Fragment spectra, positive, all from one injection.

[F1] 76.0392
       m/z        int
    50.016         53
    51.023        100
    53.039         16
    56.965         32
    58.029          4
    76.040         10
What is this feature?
Composition C2H6NO2+; not identified further. Some main peaks are unassigned, so the spectrum may be mixed. Eluted at 23 s.

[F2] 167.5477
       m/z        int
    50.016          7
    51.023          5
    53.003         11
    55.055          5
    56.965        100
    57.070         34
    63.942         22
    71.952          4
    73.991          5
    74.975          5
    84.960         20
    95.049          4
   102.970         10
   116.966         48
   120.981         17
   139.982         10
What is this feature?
Reads as inorganic or metal-containing ion. Eluted at 39 s.

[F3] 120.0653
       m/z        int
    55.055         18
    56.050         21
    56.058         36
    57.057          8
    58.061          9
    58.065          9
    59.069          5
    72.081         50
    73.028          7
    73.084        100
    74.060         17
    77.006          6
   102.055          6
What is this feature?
Tentatively threonine, CC(O)C(N)C(=O)O (C4H9NO3, [M+H]+). Some main peaks are unassigned, so the spectrum may be mixed. Eluted at 78 s.

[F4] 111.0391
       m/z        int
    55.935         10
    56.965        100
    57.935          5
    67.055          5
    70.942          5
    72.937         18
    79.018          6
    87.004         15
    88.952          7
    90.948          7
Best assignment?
Unassigned. Eluted at 89 s.

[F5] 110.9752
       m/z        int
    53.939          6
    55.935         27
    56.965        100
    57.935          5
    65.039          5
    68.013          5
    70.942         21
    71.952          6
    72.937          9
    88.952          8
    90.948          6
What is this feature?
Reads as inorganic or metal-containing ion. Eluted at 95 s.

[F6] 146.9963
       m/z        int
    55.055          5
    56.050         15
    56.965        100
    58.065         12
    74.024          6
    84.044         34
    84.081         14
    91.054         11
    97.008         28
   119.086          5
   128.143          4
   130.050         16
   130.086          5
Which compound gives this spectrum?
Unassigned. Eluted at 97 s.

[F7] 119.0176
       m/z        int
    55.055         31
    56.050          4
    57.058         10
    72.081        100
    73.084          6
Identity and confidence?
Fragments with one fitting formula: 55.055 C4H7+. Eluted at 98 s.

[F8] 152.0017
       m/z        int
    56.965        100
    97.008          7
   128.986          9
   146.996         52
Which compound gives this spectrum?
Probably not a sample metabolite as such: calcium adduct ion, CaC5H6NO2+. Eluted at 99 s.

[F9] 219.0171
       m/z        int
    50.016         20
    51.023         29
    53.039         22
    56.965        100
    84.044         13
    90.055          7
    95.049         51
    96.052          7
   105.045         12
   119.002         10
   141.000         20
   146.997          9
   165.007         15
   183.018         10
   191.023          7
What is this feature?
Precursor loses C6H10O5 to 56.965. Fragments with one fitting formula: 105.045 C6H5N2+, 84.044 C4H6NO+, 53.039 C4H5+, 51.023 C4H3+. Eluted at 99 s.

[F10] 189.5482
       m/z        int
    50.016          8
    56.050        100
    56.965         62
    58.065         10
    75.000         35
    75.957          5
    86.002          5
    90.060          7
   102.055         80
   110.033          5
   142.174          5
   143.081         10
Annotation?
Not annotated. Eluted at 100 s.

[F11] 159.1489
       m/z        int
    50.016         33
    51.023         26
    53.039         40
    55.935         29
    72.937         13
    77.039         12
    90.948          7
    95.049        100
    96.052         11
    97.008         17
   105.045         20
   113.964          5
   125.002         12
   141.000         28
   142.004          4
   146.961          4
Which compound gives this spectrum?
Ion formula probably C8H19N2O+. Some main peaks are unassigned, so the spectrum may be mixed. Eluted at 178 s.

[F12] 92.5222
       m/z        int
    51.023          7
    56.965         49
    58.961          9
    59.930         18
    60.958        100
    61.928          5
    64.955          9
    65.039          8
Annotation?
No annotation. Eluted at 199 s.

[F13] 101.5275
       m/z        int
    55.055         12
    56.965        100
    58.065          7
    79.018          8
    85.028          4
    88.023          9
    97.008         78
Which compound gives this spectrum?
Unassigned. Eluted at 225 s.

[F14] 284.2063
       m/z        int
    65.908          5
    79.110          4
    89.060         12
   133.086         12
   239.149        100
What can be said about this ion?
Likely formula C12H26O6 ([M+NH4]+, ion C12H30NO6+). Eluted at 250 s.
Candidates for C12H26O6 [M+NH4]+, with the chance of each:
  3,6,9,12,15-Pentaoxaheptadecan-1-ol, CCOCCOCCOCCOCCOCCO, p=29%
  other, p=71%
Peak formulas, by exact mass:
  m/z 239.149 C10H23O6+ (C2H7N lost)
  m/z 133.086 C6H13O3+
  m/z 89.060 C4H9O2+

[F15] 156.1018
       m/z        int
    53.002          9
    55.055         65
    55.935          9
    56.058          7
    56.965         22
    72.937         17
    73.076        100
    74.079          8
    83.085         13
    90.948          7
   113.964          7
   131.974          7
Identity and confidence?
Ion formula probably C8H14NO2+. Eluted at 293 s.

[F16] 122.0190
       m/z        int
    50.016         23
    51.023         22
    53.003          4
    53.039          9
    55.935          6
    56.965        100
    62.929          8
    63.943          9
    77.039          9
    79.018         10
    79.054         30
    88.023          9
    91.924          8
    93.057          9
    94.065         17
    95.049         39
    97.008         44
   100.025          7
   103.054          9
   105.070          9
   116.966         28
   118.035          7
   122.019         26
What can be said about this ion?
Fragments with one fitting formula: 77.039 C6H5+, 51.023 C4H3+. Eluted at 326 s.

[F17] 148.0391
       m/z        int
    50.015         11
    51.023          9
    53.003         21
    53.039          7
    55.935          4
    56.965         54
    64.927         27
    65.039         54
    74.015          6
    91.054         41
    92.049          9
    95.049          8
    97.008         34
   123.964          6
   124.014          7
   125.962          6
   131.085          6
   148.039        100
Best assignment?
Composition C8H6NO2+; not identified further. Eluted at 341 s.

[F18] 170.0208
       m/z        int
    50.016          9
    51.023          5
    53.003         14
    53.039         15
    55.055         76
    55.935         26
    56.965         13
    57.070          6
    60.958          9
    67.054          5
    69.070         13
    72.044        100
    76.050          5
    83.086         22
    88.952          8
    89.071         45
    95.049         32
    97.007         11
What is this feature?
Composition C8H5NNaO2+; not identified further. Another ion of the same compound would help confirm this. Some main peaks are unassigned, so the spectrum may be mixed. Eluted at 342 s.

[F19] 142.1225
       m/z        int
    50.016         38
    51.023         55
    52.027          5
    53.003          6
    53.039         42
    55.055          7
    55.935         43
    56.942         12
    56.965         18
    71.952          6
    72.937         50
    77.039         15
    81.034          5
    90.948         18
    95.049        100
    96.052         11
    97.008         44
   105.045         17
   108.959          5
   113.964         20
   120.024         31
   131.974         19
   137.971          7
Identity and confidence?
Ion formula probably C8H16NO+. Some main peaks are unassigned, so the spectrum may be mixed. Eluted at 348 s.

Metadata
Organism or sample type: Homo sapiens
Mass spectrometer: Q Exactive
Clinical group: first episode psychosis
Material: plasma
Project: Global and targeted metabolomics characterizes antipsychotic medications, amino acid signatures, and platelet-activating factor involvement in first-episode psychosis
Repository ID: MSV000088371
